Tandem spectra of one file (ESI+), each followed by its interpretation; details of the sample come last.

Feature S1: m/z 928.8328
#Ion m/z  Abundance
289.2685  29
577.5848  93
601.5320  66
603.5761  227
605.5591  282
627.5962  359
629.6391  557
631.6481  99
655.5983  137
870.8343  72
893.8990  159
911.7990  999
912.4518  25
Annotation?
Composition C59H110NO6+; not identified further. RT = 28.4 min

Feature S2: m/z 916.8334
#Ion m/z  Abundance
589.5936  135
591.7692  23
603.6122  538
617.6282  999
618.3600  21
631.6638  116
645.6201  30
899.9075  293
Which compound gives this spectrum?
Tentative composition C58H110NO6+. RT = 28.4 min

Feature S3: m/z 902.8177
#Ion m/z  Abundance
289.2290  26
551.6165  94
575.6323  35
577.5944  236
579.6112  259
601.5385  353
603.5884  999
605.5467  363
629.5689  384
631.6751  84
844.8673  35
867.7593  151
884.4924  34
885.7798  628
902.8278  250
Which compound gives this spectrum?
Main product ions: 631.6751 C44H87O+, 577.5944 C39H77O2+. Composition C57H108NO6+; not identified further. RT = 28.5 min

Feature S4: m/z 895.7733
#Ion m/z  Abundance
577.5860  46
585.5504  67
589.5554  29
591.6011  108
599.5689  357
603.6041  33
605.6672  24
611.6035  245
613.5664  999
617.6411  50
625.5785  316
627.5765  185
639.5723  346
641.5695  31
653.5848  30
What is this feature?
Composition C56H104NaO6+; not identified further. A better scan would help confirm this. RT = 28.5 min

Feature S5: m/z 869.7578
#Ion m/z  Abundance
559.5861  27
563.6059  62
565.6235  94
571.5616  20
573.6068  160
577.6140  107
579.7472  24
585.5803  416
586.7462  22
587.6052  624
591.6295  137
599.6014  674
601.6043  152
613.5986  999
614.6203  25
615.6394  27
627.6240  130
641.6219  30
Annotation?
Tentative composition C56H101O6+. A better scan would help confirm this. RT = 28.5 min

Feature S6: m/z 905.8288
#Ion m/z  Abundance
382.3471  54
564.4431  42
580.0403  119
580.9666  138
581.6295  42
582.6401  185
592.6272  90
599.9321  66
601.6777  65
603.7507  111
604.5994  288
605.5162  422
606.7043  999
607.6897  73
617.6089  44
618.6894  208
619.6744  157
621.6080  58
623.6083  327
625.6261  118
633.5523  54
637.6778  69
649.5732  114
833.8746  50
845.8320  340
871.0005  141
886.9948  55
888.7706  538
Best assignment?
Tentative composition C56H109N2O6+. This ion alone may not settle the call. RT = 28.5 min

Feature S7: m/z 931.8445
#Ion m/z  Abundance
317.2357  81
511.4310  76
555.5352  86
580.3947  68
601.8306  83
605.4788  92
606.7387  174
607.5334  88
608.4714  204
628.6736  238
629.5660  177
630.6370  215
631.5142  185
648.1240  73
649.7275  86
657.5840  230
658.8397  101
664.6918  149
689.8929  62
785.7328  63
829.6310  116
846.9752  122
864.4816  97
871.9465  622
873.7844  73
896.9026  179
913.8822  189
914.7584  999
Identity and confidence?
Tentative composition C58H111N2O6+. This ion alone may not settle the call. RT = 28.5 min

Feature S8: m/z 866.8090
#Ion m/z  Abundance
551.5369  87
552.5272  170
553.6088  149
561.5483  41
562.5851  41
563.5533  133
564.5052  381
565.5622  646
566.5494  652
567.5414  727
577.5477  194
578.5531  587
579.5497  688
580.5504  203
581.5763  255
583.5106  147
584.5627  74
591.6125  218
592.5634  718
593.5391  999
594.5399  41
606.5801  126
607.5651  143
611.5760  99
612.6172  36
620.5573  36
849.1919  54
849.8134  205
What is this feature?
Tentative composition C54H106NO6+. The selected precursor is its M+2 isotope peak. RT = 28.5 min

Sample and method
Organism: Homo sapiens
Instrument: LTQ Orbitrap Velos
Treatment: empty vector control (PLVX)
Time: 48 h
Strain: HEK293T
Material: cells
Dataset: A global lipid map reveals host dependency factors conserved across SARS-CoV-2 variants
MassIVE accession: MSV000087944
